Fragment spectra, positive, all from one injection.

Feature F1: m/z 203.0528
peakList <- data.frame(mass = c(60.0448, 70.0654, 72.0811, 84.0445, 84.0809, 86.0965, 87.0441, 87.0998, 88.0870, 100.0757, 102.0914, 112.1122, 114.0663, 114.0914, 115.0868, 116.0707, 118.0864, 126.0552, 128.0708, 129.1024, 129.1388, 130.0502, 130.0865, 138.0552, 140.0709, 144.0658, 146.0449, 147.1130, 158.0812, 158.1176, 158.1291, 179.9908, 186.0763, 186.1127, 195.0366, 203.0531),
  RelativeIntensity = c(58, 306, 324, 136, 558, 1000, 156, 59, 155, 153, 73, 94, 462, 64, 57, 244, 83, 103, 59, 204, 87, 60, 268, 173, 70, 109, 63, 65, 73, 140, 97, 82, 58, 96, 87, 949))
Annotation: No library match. Formula: undetermined. By mass alone: 130.0502 C5H8NO3+, 87.0441 C4H7O2+, 84.0445 C4H6NO+, 60.0448 C2H6NO+. Eluted at 21 s.

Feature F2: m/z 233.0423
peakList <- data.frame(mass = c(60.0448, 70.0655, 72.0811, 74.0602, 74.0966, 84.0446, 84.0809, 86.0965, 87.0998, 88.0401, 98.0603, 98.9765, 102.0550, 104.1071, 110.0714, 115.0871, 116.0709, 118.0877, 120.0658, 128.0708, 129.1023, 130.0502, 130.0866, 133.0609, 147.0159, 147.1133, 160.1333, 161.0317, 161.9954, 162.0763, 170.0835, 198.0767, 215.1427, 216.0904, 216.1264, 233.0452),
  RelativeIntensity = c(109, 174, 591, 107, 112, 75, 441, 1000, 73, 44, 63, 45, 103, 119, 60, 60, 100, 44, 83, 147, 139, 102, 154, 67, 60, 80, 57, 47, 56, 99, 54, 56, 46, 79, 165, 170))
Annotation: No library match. Formula: undetermined. By mass alone: 130.0502 C5H8NO3+, 116.0709 C5H10NO2+, 102.0550 C4H8NO2+, 84.0809 C5H10N+, 84.0446 C4H6NO+, 74.0602 C3H8NO+, 72.0811 C4H10N+, 70.0655 C4H8N+, 60.0448 C2H6NO+. Eluted at 21 s.

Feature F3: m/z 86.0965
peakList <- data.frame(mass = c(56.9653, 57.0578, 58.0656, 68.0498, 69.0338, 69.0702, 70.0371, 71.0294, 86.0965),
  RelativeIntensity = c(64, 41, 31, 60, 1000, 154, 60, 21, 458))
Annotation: The ion is C5H12N+. This scan alone may not settle the call. Much of the strong signal is not assigned to this ion. Eluted at 23 s.

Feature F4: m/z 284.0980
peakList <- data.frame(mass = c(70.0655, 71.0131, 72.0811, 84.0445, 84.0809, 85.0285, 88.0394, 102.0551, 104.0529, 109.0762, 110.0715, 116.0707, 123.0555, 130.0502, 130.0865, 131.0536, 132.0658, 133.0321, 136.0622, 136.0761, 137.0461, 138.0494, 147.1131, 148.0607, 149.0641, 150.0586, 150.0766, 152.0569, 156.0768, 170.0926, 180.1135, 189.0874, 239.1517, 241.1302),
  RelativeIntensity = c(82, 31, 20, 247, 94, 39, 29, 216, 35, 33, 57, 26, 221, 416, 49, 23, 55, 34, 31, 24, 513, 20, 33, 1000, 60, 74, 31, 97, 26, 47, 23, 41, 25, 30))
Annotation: Ion formula probably C10H14N5O5+. Eluted at 24 s.
Peaks: m/z 70.0655 C4H8N+; m/z 84.0445 C4H6NO+; m/z 84.0809 C5H10N+; m/z 102.0551 C4H8NO2+; m/z 110.0715 C5H8N3+; m/z 123.0555 C6H7N2O+; m/z 130.0502 C5H8NO3+; m/z 130.0865 C6H12NO2+; m/z 132.0658 C5H10NO3+; m/z 137.0461 C5H5N4O+; m/z 152.0569 C5H6N5O+; m/z 170.0926 C7H12N3O2+; m/z 189.0874 C7H13N2O4+ (C3HN3O lost)

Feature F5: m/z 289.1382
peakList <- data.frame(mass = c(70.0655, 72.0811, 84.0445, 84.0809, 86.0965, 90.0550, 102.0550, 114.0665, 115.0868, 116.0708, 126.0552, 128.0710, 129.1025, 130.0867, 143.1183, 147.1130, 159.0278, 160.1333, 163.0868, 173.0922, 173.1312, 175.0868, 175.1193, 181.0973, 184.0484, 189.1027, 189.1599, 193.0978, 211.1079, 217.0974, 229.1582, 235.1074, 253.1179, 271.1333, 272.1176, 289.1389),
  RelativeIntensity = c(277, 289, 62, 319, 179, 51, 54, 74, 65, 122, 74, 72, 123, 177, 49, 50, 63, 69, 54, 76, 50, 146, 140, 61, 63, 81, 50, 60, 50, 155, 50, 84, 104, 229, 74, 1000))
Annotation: Ion C12H21N2O6+, likely [M+H]+ of C12H20N2O6; structure open. This scan alone may not settle the call. Eluted at 24 s.
Peaks: m/z 70.0655 C4H8N+; m/z 72.0811 C4H10N+; m/z 84.0445 C4H6NO+; m/z 84.0809 C5H10N+; m/z 86.0965 C5H12N+; m/z 90.0550 C3H8NO2+; m/z 102.0550 C4H8NO2+; m/z 115.0868 C5H11N2O+; m/z 116.0708 C5H10NO2+; m/z 126.0552 C6H8NO2+; m/z 128.0710 C6H10NO2+; m/z 129.1025 C6H13N2O+; m/z 130.0867 C6H12NO2+; m/z 143.1183 C7H15N2O+; m/z 147.1130 C6H15N2O2+; m/z 159.0278 C6H7O5+; m/z 160.1333 C8H18NO2+; m/z 163.0868 C9H11N2O+; m/z 173.0922 C7H13N2O3+; m/z 175.0868 C10H11N2O+; m/z 181.0973 C9H13N2O2+; m/z 189.1027 C11H13N2O+; m/z 189.1599 C9H21N2O2+ (C3O4 lost); m/z 193.0978 C10H13N2O2+ (C2H8O4 lost); m/z 211.1079 C10H15N2O3+ (C2H6O3 lost); m/z 217.0974 C12H13N2O2+ (H8O4 lost); m/z 235.1074 C12H15N2O3+ (3 H2O lost); m/z 253.1179 C12H17N2O4+ (2 H2O lost); m/z 289.1389 C12H21N2O6+ (precursor)
Ranked candidates for C12H20N2O6 [M+H]+: 4-[6-(2,3,4-trihydroxybutyl)pyrazin-2-yl]butane-1,2,3-triol, OCC(O)C(O)Cc1cncc(CC(O)C(O)CO)n1 0.08; 4-[5-(2,3,4-trihydroxybutyl)pyrazin-2-yl]butane-1,2,3-triol, OCC(O)C(O)Cc1cnc(CC(O)C(O)CO)cn1 (in silico) 0.06; 1-[5-(3,4-dihydroxybutyl)pyrazin-2-yl]butane-1,2,3,4-tetrol, OCC(O)CCc1cnc(C(O)C(O)C(O)CO)cn1 0.04; not listed 0.82

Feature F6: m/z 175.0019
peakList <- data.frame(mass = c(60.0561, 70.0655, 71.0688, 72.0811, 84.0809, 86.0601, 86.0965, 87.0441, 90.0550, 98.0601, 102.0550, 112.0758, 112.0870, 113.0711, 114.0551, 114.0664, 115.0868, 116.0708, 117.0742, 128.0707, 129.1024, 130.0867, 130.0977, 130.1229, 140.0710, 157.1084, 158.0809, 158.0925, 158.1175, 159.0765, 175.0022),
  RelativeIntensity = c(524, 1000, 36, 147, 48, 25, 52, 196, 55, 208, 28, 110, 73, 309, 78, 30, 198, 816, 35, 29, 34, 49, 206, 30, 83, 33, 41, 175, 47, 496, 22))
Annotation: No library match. Formula: undetermined. Eluted at 20 s.

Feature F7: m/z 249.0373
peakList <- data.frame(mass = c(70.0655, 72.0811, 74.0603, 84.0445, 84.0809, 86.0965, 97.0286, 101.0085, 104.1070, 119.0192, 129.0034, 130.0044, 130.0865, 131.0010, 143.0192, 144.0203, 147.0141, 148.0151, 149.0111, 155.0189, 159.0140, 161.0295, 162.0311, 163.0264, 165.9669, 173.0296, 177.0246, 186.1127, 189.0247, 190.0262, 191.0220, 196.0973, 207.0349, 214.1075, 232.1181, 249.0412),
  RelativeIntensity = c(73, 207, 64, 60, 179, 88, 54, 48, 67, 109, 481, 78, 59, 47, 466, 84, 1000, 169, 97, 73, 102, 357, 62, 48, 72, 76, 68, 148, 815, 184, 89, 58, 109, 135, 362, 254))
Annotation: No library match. Formula: undetermined. By mass alone: 84.0445 C4H6NO+, 74.0603 C3H8NO+, 72.0811 C4H10N+, 70.0655 C4H8N+. Eluted at 20 s.

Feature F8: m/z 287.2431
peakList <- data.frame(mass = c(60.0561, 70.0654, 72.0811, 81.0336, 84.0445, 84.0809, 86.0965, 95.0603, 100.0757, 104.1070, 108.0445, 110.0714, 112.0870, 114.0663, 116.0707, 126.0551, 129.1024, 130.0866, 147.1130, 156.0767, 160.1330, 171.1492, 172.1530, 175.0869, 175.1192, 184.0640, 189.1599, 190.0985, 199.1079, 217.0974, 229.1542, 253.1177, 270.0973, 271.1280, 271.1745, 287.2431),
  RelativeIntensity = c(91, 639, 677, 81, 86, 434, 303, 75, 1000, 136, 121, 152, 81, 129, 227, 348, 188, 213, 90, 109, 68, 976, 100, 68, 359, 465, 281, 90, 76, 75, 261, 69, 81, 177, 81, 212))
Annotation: Tentatively N1,N12-Diacetylspermine, CC(=O)NCCCNCCCCNCCCNC(C)=O (C14H30N4O2, [M+H]+). This scan alone may not settle the call. Eluted at 22 s.
Peaks: m/z 70.0654 C4H8N+; m/z 72.0811 C4H10N+; m/z 81.0336 C5H5O+; m/z 84.0445 C4H6NO+; m/z 84.0809 C5H10N+; m/z 86.0965 C5H12N+; m/z 95.0603 C5H7N2+; m/z 100.0757 C5H10NO+; m/z 104.1070 C5H14NO+; m/z 108.0445 C6H6NO+; m/z 110.0714 C5H8N3+; m/z 112.0870 C5H10N3+; m/z 114.0663 C4H8N3O+; m/z 116.0707 C5H10NO2+; m/z 126.0551 C6H8NO2+; m/z 129.1024 C6H13N2O+; m/z 130.0866 C6H12NO2+; m/z 147.1130 C6H15N2O2+; m/z 156.0767 C6H10N3O2+; m/z 160.1330 C8H18NO2+; m/z 171.1492 C9H19N2O+; m/z 175.1192 C6H15N4O2+; m/z 189.1599 C9H21N2O2+ (C5H10N2 lost); m/z 287.2431 C14H31N4O2+ (precursor)
Ranked candidates for C14H30N4O2 [M+H]+: N1,N12-Diacetylspermine, CC(=O)NCCCNCCCCNCCCNC(C)=O 0.67; not listed 0.33

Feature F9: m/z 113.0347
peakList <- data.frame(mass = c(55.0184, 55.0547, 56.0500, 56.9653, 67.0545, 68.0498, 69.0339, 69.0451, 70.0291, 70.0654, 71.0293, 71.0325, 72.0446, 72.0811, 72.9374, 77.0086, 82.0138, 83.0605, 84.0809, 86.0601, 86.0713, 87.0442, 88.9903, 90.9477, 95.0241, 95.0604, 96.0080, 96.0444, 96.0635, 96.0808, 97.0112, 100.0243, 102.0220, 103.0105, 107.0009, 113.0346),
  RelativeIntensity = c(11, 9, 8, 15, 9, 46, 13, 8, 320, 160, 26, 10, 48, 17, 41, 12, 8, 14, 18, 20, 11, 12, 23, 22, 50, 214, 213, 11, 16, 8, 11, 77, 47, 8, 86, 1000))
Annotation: Ion C4H5N2O2+, likely [M+H]+ of C4H4N2O2; structure open. Eluted at 23 s.

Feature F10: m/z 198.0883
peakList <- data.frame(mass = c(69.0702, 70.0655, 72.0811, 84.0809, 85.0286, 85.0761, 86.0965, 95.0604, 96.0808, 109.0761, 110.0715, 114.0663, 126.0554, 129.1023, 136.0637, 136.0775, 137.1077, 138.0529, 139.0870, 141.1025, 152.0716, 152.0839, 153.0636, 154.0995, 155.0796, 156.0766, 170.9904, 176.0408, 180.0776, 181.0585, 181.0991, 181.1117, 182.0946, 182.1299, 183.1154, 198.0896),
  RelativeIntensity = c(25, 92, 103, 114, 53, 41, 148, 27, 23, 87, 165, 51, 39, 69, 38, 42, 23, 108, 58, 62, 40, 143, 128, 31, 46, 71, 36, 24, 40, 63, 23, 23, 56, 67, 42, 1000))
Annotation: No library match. Formula: undetermined. Losses from the precursor: H2O to 180.0776, CO2 to 154.0995, CH2O2 to 152.0839. By mass alone: 152.0716 C8H10NO2+, 109.0761 C6H9N2+, 96.0808 C6H10N+, 95.0604 C5H7N2+, 86.0965 C5H12N+, 85.0761 C4H9N2+, 85.0286 C4H5O2+, 84.0809 C5H10N+, 72.0811 C4H10N+, 70.0655 C4H8N+, 69.0702 C5H9+. Eluted at 20 s.

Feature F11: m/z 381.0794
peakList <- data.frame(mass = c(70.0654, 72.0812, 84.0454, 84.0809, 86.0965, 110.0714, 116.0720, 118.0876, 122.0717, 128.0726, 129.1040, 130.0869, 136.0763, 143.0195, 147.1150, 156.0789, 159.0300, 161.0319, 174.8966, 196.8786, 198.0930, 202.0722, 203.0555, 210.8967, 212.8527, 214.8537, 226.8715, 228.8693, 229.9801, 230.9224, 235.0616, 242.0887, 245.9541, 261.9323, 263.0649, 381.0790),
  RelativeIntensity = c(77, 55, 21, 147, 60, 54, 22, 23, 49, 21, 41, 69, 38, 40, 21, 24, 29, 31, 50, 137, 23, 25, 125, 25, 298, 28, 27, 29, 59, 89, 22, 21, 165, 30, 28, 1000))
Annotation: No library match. Formula: undetermined. By mass alone: 118.0876 C5H12NO2+, 116.0720 C5H10NO2+, 86.0965 C5H12N+, 84.0809 C5H10N+, 84.0454 C4H6NO+, 72.0812 C4H10N+, 70.0654 C4H8N+. Eluted at 20 s.

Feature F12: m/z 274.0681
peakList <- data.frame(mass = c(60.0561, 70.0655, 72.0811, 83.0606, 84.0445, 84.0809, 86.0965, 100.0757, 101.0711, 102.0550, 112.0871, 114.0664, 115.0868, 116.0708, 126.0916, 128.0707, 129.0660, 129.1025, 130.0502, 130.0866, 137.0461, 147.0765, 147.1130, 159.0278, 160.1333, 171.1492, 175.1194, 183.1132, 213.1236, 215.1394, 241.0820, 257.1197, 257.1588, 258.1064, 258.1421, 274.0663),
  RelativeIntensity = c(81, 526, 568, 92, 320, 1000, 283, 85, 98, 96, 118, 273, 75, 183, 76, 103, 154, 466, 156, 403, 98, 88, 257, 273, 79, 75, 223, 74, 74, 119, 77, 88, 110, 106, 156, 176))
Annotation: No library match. Formula: undetermined. By mass alone: 130.0502 C5H8NO3+, 116.0708 C5H10NO2+, 115.0868 C5H11N2O+, 102.0550 C4H8NO2+, 101.0711 C4H9N2O+, 86.0965 C5H12N+, 84.0809 C5H10N+, 84.0445 C4H6NO+, 83.0606 C4H7N2+, 72.0811 C4H10N+, 70.0655 C4H8N+. Eluted at 22 s.

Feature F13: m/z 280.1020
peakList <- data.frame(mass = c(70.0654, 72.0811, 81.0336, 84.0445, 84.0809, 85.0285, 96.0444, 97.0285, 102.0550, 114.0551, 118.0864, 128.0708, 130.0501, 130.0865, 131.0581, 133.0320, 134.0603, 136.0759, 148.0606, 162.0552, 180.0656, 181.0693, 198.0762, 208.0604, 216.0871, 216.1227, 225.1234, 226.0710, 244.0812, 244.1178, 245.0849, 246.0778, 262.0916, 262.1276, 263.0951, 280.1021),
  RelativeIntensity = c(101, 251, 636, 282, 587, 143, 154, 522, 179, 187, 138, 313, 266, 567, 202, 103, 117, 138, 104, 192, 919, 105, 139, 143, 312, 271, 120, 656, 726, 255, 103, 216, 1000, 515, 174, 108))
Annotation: Ion C10H18NO8+, likely [M+H]+ of C10H17NO8; structure open. This scan alone may not settle the call. Eluted at 24 s.
Peaks: m/z 70.0654 C4H8N+; m/z 72.0811 C4H10N+; m/z 81.0336 C5H5O+; m/z 84.0445 C4H6NO+; m/z 84.0809 C5H10N+; m/z 85.0285 C4H5O2+; m/z 96.0444 C5H6NO+; m/z 97.0285 C5H5O2+; m/z 102.0550 C4H8NO2+; m/z 114.0551 C5H8NO2+; m/z 118.0864 C5H12NO2+; m/z 128.0708 C6H10NO2+; m/z 130.0501 C5H8NO3+; m/z 130.0865 C6H12NO2+; m/z 134.0603 C8H8NO+; m/z 136.0759 C8H10NO+; m/z 148.0606 C5H10NO4+; m/z 162.0552 C9H8NO2+; m/z 180.0656 C9H10NO3+; m/z 198.0762 C9H12NO4+ (CH6O4 lost); m/z 208.0604 C10H10NO4+ (H8O4 lost); m/z 216.0871 C9H14NO5+ (CH2O2 + H2O lost); m/z 226.0710 C10H12NO5+ (3 H2O lost); m/z 244.0812 C10H14NO6+ (2 H2O lost); m/z 262.0916 C10H16NO7+ (H2O lost); m/z 280.1021 C10H18NO8+ (precursor)
Ranked candidates for C10H17NO8 [M+H]+: O=C(O)CCC(NCC1(O)OCC(O)C1O)C(=O)O (in silico) 0.07; O=C(O)CCC(NCC(=O)C(O)C(O)CO)C(=O)O (in silico) 0.04; NC(CCC(=O)O)C(=O)OCC1OC(O)C(O)C1O 0.03; not listed 0.86

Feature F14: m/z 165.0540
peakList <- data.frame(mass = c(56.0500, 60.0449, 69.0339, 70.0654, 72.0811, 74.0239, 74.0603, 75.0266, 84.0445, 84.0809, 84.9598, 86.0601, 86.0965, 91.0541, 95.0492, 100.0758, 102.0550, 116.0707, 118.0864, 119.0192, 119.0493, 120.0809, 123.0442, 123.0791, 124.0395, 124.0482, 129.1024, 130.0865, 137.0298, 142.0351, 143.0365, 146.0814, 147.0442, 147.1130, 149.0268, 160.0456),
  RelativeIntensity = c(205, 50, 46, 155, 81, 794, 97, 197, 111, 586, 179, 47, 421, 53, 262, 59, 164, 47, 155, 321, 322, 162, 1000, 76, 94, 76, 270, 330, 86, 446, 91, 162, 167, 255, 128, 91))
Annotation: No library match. Formula: undetermined. Losses from the precursor: H2O to 147.0442, C2H2O to 123.0442, CH2O2 to 119.0493. By mass alone: 118.0864 C5H12NO2+, 102.0550 C4H8NO2+, 91.0541 C7H7+, 86.0965 C5H12N+, 84.0445 C4H6NO+, 74.0603 C3H8NO+, 60.0449 C2H6NO+, 56.0500 C3H6N+. Eluted at 24 s.

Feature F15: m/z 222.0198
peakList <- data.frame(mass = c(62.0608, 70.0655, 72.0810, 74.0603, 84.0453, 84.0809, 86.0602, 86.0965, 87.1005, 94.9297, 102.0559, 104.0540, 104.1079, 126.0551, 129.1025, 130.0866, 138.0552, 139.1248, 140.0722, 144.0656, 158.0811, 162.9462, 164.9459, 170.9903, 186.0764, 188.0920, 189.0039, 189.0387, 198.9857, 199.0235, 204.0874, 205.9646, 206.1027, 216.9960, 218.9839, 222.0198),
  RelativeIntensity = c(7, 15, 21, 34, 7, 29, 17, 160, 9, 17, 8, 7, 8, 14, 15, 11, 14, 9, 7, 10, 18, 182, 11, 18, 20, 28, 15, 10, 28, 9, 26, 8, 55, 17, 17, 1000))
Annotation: Ion formula probably C5H13KNO4S+. Eluted at 20 s.
Peaks: m/z 70.0655 C4H8N+; m/z 72.0810 C4H10N+; m/z 74.0603 C3H8NO+; m/z 84.0809 C5H10N+; m/z 86.0602 C4H8NO+; m/z 86.0965 C5H12N+; m/z 102.0559 C4H8NO2+; m/z 162.9462 C2H4KO4S+ (C3H9N lost); m/z 222.0198 C5H13KNO4S+ (precursor)
Ranked candidates for C5H13NO4S [M+K]+: choline sulfate, C[N+](C)(C)CCOS(=O)(=O)[O-] 0.47; not listed 0.53

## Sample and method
Organism or sample type: Mus musculus
MS platform: Q-Exactive
Preparation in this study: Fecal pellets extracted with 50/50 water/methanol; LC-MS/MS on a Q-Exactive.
Genotype: LDLR knockout
Extract: 50/50 water/methanol
Dose: 6 weeks
Latitude and longitude as deposited: 32.84 N, 117.26 W
Medium: high-fat diet
Cage: 6
Time: collection 1
Treatment: intermittent hypoxia (IHH)
Setting: In chamber
Material: feces
Title: Mouse Fecal Metabolites
Keywords: Mouse, Fecal, Feces
